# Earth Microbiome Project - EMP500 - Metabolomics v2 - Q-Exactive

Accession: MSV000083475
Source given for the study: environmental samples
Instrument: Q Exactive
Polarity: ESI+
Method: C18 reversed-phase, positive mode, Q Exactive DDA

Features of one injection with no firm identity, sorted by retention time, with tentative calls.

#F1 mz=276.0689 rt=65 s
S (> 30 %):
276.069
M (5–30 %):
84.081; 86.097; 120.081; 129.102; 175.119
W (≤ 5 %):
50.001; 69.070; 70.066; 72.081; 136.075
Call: Low-mass fragments fit 120.081 C8H10N+, 72.081 C4H10N+, 70.066 C4H8N+, 69.070 C5H9+.

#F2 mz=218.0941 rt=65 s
S (> 30 %):
120.081 [C8H10N+ (C3H7KO lost)]; 218.094 [C11H17KNO+ (precursor)]
M (5–30 %):
70.066 [C4H8N+]; 84.081 [C5H10N+]; 86.096 [C5H12N+]; 87.100; 103.999; 116.070; 129.102; 130.086; 147.113; 172.133; 174.149; 175.120; 194.942
W (≤ 5 %):
98.105
Call: Tentative composition C11H17KNO+. This ion alone may not settle the call. (p = 0.57)

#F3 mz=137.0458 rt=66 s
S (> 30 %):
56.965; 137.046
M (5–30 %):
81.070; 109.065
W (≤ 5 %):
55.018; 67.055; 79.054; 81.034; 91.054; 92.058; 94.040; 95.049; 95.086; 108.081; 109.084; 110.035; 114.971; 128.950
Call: The ion is C5H5N4O+. A better scan would help confirm this.

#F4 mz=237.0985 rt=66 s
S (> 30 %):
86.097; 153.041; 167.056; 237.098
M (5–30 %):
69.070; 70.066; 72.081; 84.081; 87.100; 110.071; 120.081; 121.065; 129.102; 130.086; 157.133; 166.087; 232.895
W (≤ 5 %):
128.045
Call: Formula candidates: C10H13N4O3+ 0.83. If right, neutral C10H12N4O3, [M+H]+. If C10H13N4O3+: main product ions: 167.056 C6H7N4O2+, 166.087 C9H12NO2+, 153.041 C5H5N4O2+, 128.045 C4H6N3O2+, 121.065 C8H9O+, 120.081 C8H10N+, 110.071 C5H8N3+, 84.081 C5H10N+, 72.081 C4H10N+, 70.066 C4H8N+, 69.070 C5H9+.

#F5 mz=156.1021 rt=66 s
S (> 30 %):
110.071; 156.102 [C8H14NO2+ (precursor)]
M (5–30 %):
69.070 [C5H9+ (C3H5NO2 lost)]; 86.096 [C5H12N+ (C3H2O2 lost)]; 93.070 [C7H9+ (CH5NO2 lost)]; 95.085 [C7H11+ (CH3NO2 lost)]; 97.065 [C6H9O+ (C2H5NO lost)]; 110.060 [C6H8NO+ (C2H6O lost)]; 110.096 [C7H12N+ (CH2O2 lost)]; 111.080 [C7H11O+ (CH3NO lost)]; 126.091 [C7H12NO+ (CH2O lost)]; 138.091 [C8H12NO+ (H2O lost)]; 139.075 [C8H11O2+ (NH3 lost)]; 146.060
W (≤ 5 %):
70.065 [C4H8N+ (C4H6O2 lost)]; 98.097 [C6H12N+ (C2H2O2 lost)]; 120.081 [C8H10N+ (2 H2O lost)]; 128.049
Call: The ion is C8H14NO2+. (p = 0.91)

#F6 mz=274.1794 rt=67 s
S (> 30 %):
274.180 [C17H24NO2+ (precursor)]
M (5–30 %):
70.066 [C4H8N+]; 72.081 [C4H10N+]; 105.070 [C8H9+]; 175.118; 256.170 [C17H22NO+ (H2O lost)]
W (≤ 5 %):
61.056; 84.081 [C5H10N+]; 86.096 [C5H12N+]; 96.854; 105.076; 109.101 [C8H13+]; 120.081 [C8H10N+]; 129.102; 142.097; 147.094; 155.934; 202.122 [C13H16NO+ (C4H8O lost)]
Call: Tentative composition C17H24NO2+. A better scan would help confirm this. (p = 0.81)

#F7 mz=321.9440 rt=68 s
S (> 30 %):
70.065 [C4H8N+]; 86.096 [C5H12N+]; 262.870 [C7H5Br2O+ (C3H9N lost)]
M (5–30 %):
60.056; 60.081 [C3H10N+]; 69.070 [C5H9+]; 72.081 [C4H10N+]; 84.081 [C5H10N+]; 87.100; 120.081 [C8H10N+]; 129.102; 159.028; 175.119; 199.180; 227.026; 244.166; 305.160; 321.944 [C10H14Br2NO+ (precursor)]
Call: Tentative composition C10H14Br2NO+. (p = 0.74)

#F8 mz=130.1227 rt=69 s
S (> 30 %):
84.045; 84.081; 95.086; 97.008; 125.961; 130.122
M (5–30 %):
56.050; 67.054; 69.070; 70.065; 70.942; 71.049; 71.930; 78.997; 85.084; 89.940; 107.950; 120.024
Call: Tentative composition C7H16NO+. A better scan would help confirm this.

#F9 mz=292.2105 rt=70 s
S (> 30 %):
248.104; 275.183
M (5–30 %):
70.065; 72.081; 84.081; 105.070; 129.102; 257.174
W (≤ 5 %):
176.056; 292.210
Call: Neutral losses: NH3 to 275.183, H2O + NH3 to 257.174. Low-mass fragments fit 129.102 C6H13N2O+, 105.070 C8H9+, 84.081 C5H10N+, 72.081 C4H10N+, 70.065 C4H8N+.

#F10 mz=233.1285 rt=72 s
S (> 30 %):
74.060 [C3H8NO+]; 102.055 [C4H8NO2+]; 188.070 [C11H10NO2+ (C2H7N lost)]
M (5–30 %):
72.081 [C4H10N+]; 84.081 [C5H10N+]; 86.096 [C5H12N+]; 120.081 [C8H10N+]; 132.102; 137.046; 146.060 [C9H8NO+ (C4H9NO lost)]; 187.095; 233.128 [C13H17N2O2+ (precursor)]
W (≤ 5 %):
56.050; 70.065 [C4H8N+]; 84.960; 144.081 [C10H10N+ (C3H7NO2 lost)]; 160.085; 187.144
Call: Tentatively 2-(dimethylamino)-3-(1H-indol-3-yl)propanoic acid, CN(C)C(Cc1c[nH]c2ccccc12)C(=O)O (C13H16N2O2, [M+H]+). Likely class: Indoles and derivatives. (p = 0.67).
Ranked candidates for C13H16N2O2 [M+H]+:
2-(dimethylamino)-3-(1H-indol-3-yl)propanoic acid, CN(C)C(Cc1c[nH]c2ccccc12)C(=O)O 0.67
none of these 0.33

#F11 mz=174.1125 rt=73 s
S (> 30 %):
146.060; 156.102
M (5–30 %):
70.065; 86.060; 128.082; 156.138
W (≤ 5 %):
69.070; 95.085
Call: Tentative composition C8H16NO3+.

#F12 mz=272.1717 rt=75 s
S (> 30 %):
70.065 [C4H8N+]; 175.119 [C6H15N4O2+ (C5H7NO lost)]; 272.171 [C11H22N5O3+ (precursor)]
M (5–30 %):
60.056; 72.081 [C4H10N+]; 84.081 [C5H10N+]; 86.097 [C5H12N+]; 100.076 [C5H10NO+]; 107.973; 112.087 [C5H10N3+]; 116.070 [C5H10NO2+]; 129.102 [C6H13N2O+]; 140.082 [C6H10N3O+]; 156.076 [C6H10N3O2+]; 158.092 [C6H12N3O2+]; 173.128 [C8H17N2O2+ (C3H5N3O lost)]; 255.147
Call: Tentatively Prolylarginine, N=C(N)NCCCC(NC(=O)C1CCCN1)C(=O)O or a related isomer (C11H21N5O3, [M+H]+). Likely class: Carboxylic acids and derivatives. A better scan would help confirm this. (p = 0.51).
Ranked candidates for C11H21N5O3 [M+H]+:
Prolylarginine, N=C(N)NCCCC(NC(=O)C1CCCN1)C(=O)O 0.51
none of these 0.49

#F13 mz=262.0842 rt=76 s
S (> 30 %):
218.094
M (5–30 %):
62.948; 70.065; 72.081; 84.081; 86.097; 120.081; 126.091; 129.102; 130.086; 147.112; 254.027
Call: Neutral losses: CO2 to 218.094. Low-mass fragments fit 130.086 C6H12NO2+, 129.102 C6H13N2O+, 126.091 C7H12NO+, 120.081 C8H10N+, 86.097 C5H12N+, 84.081 C5H10N+, 72.081 C4H10N+, 70.065 C4H8N+. Formula candidates: C12H17KNO3+ 0.09.

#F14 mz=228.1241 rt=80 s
S (> 30 %):
86.097 [C5H12N+]; 129.102
M (5–30 %):
51.919; 65.888; 69.070 [C5H9+]; 70.065 [C4H8N+]; 72.081 [C4H10N+]; 84.081 [C5H10N+]; 87.100; 110.072; 156.077; 228.123 [C11H18NO4+ (precursor)]
Call: Tentative composition C11H18NO4+. A better scan would help confirm this. (p = 0.59)

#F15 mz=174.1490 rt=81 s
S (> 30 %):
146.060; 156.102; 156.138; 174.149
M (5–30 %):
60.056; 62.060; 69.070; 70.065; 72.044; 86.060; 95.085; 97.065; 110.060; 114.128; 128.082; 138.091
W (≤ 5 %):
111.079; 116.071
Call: Likely formula C9H19NO2 ([M+H]+, ion C9H20NO2+).

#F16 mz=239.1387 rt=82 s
S (> 30 %):
137.046; 239.139 [C12H19N2O3+ (precursor)]
M (5–30 %):
57.072; 57.993 [CNO2+]; 70.065 [C4H8N+]; 84.081 [C5H10N+]; 108.081 [C7H10N+]; 125.127; 127.102; 154.086 [C8H12NO2+ (C4H7NO lost)]
Call: Likely formula C12H18N2O3 ([M+H]+, ion C12H19N2O3+). Likely class: Pyridines and derivatives. A better scan would help confirm this. (p = 0.91).
Ranked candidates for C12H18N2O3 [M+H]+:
CCCC(=O)NCc1c(CO)cnc(C)c1O (in silico) 0.06
Cc1ncc(CO)c(CNC(=O)C(C)C)c1O 0.05
none of these 0.89

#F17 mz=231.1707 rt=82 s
S (> 30 %):
72.081 [C4H10N+]; 86.096 [C5H12N+]
M (5–30 %):
55.055 [C4H7+]; 60.045 [C2H6NO+]; 84.081 [C5H10N+]; 129.102 [C6H13N2O+]; 160.974; 173.128 [C8H17N2O2+ (C3H6O lost)]; 192.910; 231.173 [C11H23N2O3+ (precursor)]
W (≤ 5 %):
53.081; 62.972; 70.066 [C4H8N+]
Call: Likely formula C11H22N2O3 ([M+H]+, ion C11H23N2O3+). Likely class: Carboxylic acids and derivatives. (p = 0.97).
Ranked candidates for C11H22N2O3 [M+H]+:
Valylleucine, CC(C)CC(NC(=O)C(N)C(C)C)C(=O)O 0.07
ValylIsoleucine, CCC(C)C(NC(=O)C(N)C(C)C)C(=O)O 0.04
none of these 0.89

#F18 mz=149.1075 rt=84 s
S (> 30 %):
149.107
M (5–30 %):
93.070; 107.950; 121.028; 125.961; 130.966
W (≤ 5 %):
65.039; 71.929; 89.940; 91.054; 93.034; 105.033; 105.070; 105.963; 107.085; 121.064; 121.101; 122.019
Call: Tentative composition C9H13N2+. This ion alone may not settle the call.

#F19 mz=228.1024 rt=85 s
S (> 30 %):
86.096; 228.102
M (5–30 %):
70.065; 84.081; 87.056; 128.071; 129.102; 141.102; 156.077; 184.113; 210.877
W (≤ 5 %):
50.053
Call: Tentative composition C14H14NO2+. A better scan would help confirm this.

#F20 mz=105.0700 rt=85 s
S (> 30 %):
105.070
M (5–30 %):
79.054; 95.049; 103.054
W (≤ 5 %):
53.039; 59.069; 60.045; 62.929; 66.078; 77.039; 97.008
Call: The ion is C8H9+.

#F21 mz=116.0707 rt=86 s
S (> 30 %):
70.065 [C4H8N+ (CH2O2 lost)]
M (5–30 %):
72.937; 74.938; 92.948; 116.071 [C5H10NO2+ (precursor)]
W (≤ 5 %):
56.965; 57.935; 90.948; 97.008
Call: [M+H]+ of C5H9NO2; probably Proline, O=C(O)C1CCCN1 or a near isomer. Likely class: Carboxylic acids and derivatives. (p = 0.80).
Ranked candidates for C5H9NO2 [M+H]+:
Proline, O=C(O)C1CCCN1 0.44
none of these 0.56

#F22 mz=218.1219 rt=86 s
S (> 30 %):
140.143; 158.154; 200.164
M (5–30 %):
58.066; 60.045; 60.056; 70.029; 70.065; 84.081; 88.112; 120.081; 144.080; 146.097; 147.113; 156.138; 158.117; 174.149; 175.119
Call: Low-mass fragments fit 158.154 C9H20NO+, 158.117 C8H16NO2+, 140.143 C9H18N+, 88.112 C5H14N+, 84.081 C5H10N+, 70.065 C4H8N+, 70.029 C3H4NO+, 60.045 C2H6NO+, 58.066 C3H8N+.

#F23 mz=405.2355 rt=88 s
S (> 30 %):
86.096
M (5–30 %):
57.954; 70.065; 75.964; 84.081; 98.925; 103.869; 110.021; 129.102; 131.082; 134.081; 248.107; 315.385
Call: Low-mass fragments fit 134.081 C5H12NO3+, 131.082 C5H11N2O2+, 129.102 C6H13N2O+, 86.096 C5H12N+, 84.081 C5H10N+, 70.065 C4H8N+.

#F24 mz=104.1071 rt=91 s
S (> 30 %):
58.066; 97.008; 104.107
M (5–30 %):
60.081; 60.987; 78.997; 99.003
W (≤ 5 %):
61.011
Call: The ion is C5H14NO+.

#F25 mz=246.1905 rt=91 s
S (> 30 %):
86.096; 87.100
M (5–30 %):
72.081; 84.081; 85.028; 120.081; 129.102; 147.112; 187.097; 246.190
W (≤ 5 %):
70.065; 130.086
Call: Low-mass fragments fit 147.112 C6H15N2O2+, 129.102 C6H13N2O+, 86.096 C5H12N+, 84.081 C5H10N+, 72.081 C4H10N+.
